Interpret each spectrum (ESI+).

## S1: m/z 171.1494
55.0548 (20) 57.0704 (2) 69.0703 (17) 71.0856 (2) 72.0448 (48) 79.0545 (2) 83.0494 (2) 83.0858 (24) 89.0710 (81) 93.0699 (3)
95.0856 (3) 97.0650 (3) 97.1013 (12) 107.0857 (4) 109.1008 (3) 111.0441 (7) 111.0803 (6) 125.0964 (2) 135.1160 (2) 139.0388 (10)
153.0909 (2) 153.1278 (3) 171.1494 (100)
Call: Peaks explained: 89.0710 C3H9N2O+, 83.0858 C6H11+, 72.0448 C3H6NO+, 55.0548 C4H7+. C9H19N2O+; most likely C9H18N2O as [M+H]+. No structure assigned. Estimated probability 0.89. Eluted at 0.1 min.
Candidates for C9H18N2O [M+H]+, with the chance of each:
  31% 3-Cyclohexyl-1,1-dimethylurea, CN(C)C(=O)NC1CCCCC1
  69% something else

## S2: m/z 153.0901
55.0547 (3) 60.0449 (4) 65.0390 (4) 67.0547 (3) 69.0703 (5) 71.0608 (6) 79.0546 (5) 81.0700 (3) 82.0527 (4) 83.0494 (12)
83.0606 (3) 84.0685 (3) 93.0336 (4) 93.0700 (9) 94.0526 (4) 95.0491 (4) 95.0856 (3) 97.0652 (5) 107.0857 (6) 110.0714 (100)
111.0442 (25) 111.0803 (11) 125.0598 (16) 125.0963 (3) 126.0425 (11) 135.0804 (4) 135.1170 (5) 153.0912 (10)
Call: C9H13O2+; most likely C9H12O2 as [M+H]+. No structure assigned. Eluted at 0.1 min.

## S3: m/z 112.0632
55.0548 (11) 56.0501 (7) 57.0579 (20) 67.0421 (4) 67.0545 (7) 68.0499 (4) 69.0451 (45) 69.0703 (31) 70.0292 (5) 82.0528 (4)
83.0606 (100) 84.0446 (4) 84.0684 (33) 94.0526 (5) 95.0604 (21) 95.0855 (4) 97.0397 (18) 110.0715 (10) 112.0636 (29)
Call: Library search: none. Formula: undetermined. Precursor loses CO to 84.0684. By mass alone: 97.0397 C4H5N2O+, 95.0604 C5H7N2+, 83.0606 C4H7N2+, 69.0451 C3H5N2+, 67.0545 C5H7+, 56.0501 C3H6N+, 55.0548 C4H7+. Eluted at 0.1 min.

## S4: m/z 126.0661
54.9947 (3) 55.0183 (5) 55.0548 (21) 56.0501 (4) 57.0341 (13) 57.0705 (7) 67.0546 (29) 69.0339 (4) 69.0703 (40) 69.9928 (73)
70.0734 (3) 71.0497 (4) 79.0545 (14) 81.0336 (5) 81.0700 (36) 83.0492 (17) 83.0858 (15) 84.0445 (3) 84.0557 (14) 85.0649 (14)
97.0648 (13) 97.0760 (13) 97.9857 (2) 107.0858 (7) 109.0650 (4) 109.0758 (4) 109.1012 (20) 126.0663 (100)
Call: Composition C5H8N3O+; not identified further. A better scan would help confirm this. Eluted at 0.1 min.

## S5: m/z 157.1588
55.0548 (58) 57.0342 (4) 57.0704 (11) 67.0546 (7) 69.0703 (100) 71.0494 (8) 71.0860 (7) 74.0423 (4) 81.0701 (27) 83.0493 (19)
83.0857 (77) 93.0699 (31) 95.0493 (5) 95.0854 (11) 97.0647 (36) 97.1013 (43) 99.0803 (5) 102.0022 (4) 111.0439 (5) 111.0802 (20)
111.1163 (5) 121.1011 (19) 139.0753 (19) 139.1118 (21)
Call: Assigned ions: 83.0857 C6H11+, 69.0703 C5H9+. C10H21O+; most likely C10H20O as [M+H]+. No structure assigned. Estimated probability 1.00. Eluted at 0.2 min.

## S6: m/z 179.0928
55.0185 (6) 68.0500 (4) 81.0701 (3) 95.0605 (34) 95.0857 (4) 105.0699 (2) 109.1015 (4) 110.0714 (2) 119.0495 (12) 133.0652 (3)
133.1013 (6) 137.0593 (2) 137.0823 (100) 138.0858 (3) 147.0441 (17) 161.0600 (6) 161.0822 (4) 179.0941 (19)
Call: C8H11N4O+; most likely C8H10N4O as [M+H]+. No structure assigned. A better scan would help confirm this. Estimated probability 0.85. Eluted at 0.2 min.

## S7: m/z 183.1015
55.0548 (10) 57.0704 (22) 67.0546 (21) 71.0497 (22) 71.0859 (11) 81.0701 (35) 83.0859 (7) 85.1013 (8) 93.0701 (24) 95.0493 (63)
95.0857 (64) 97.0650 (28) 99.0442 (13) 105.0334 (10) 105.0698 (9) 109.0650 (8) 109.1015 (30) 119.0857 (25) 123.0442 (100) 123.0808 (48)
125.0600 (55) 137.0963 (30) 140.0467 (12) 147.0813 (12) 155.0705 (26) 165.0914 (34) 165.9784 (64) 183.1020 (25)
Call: Fragment formulas: 125.0600 C7H9O2+, 123.0442 C7H7O2+, 95.0857 C7H11+, 95.0493 C6H7O+. C10H15O3+; most likely C10H14O3 as [M+H]+. No structure assigned. Estimated probability 0.87. Eluted at 0.2 min.

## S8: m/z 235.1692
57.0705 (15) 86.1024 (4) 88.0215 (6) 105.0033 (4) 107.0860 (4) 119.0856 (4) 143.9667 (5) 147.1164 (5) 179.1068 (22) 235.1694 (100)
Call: Peaks explained: 179.1068 C11H15O2+, 147.1164 C11H15+, 57.0705 C4H9+. Tentatively 3,5-Ditert-butyl-4-hydroxybenzaldehyde, CC(C)(C)c1cc(C=O)cc(C(C)(C)C)c1O (C15H22O2, [M+H]+). Estimated probability 0.52. Eluted at 0.3 min.
Candidates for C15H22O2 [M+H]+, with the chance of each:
  52% 3,5-Ditert-butyl-4-hydroxybenzaldehyde, CC(C)(C)c1cc(C=O)cc(C(C)(C)C)c1O
  11% 4-(4-tert-butylphenyl)-2-methylbutanoic acid, CC(CCc1ccc(C(C)(C)C)cc1)C(=O)O
  4% 3,5-Di-tert-butylsalicylaldehyde, CC(C)(C)c1cc(C=O)c(O)c(C(C)(C)C)c1
  33% something else

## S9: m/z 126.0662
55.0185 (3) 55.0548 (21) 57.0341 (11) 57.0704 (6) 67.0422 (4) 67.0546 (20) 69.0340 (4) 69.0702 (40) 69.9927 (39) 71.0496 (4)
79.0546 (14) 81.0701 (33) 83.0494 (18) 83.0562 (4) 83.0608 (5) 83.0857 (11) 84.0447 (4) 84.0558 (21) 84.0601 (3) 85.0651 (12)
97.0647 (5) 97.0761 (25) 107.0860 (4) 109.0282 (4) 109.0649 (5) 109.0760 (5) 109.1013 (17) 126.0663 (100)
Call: Composition C5H8N3O+; not identified further. A better scan would help confirm this. Eluted at 0.3 min.

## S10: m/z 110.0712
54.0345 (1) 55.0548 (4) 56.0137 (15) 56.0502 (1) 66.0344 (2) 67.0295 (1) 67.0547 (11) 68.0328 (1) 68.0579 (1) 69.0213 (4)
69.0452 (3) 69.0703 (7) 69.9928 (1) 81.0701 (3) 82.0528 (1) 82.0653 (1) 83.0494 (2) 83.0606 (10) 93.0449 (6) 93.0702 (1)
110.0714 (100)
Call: Assigned ions: 93.0449 C5H5N2+, 83.0606 C4H7N2+, 69.0452 C3H5N2+, 55.0548 C4H7+. C5H8N3+; most likely C5H7N3 as [M+H]+. No structure assigned. Eluted at 0.3 min.

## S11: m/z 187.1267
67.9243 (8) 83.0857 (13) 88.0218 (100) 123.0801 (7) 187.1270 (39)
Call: Fragment formulas: 88.0218 C3H6NS+, 83.0857 C6H11+. C9H19N2S+; most likely C9H18N2S as [M+H]+. No structure assigned. Estimated probability 0.83. Eluted at 0.4 min.
Candidates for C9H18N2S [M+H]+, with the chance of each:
  8% 3-cyclohexyl-1,1-dimethylthiourea, CN(C)C(=S)NC1CCCCC1
  4% 3-butyl-2,3,6,7-tetrahydro-1,4-thiazepin-5-amine, CCCCC1CSCCC(N)=N1
  4% CSCC(N)=NC1CCCCC1 (in silico)
  84% something else

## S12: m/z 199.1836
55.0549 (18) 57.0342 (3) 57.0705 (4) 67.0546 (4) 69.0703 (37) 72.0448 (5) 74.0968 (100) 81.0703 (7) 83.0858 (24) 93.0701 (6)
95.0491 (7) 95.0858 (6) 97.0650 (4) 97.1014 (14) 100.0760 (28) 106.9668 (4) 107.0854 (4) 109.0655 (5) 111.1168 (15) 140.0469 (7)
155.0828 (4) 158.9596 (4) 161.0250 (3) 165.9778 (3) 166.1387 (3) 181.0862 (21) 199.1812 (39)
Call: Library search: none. Formula: undetermined. Eluted at 0.4 min.

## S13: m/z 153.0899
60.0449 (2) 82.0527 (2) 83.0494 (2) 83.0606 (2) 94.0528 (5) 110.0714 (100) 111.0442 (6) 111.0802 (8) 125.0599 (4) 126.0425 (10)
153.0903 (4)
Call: Main product ions: 125.0599 C7H9O2+, 111.0802 C7H11O+, 111.0442 C6H7O2+. C9H13O2+; most likely C9H12O2 as [M+H]+. No structure assigned. Eluted at 0.4 min.

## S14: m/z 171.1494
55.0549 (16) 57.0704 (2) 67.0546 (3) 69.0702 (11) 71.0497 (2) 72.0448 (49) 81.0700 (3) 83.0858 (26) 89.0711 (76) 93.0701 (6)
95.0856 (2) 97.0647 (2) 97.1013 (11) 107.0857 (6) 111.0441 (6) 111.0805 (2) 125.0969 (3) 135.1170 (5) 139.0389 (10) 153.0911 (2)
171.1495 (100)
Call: Fragments: 89.0711 C3H9N2O+, 72.0448 C3H6NO+. C9H19N2O+; most likely C9H18N2O as [M+H]+. No structure assigned. Estimated probability 0.89. Eluted at 0.4 min.
Candidates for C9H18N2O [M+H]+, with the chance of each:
  31% 3-Cyclohexyl-1,1-dimethylurea, CN(C)C(=O)NC1CCCCC1
  69% something else

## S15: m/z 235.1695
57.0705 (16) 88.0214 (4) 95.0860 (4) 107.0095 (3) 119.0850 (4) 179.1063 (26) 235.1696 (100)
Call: Main product ions: 179.1063 C11H15O2+, 119.0850 C9H11+, 57.0705 C4H9+. [M+H]+ of C15H22O2; a weak lead is 3,5-Ditert-butyl-4-hydroxybenzaldehyde, CC(C)(C)c1cc(C=O)cc(C(C)(C)C)c1O or something close to it. Estimated probability 0.57. Eluted at 0.5 min.
Candidates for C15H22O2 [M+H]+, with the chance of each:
  43% 3,5-Ditert-butyl-4-hydroxybenzaldehyde, CC(C)(C)c1cc(C=O)cc(C(C)(C)C)c1O
  6% 3,5-Di-tert-butylsalicylaldehyde, CC(C)(C)c1cc(C=O)c(O)c(C(C)(C)C)c1
  51% something else

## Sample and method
Organism or sample type: Homo sapiens
Instrument: Q Exactive
Preparation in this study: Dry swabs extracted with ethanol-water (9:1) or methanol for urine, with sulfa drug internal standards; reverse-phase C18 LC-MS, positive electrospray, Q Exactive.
Method: C18 positive ESI, Q Exactive
Extract: ethanol-water (9:1)
Clinical group: healthy
Material: nasal cavity
Project: Amerindians UrbanizationGradient
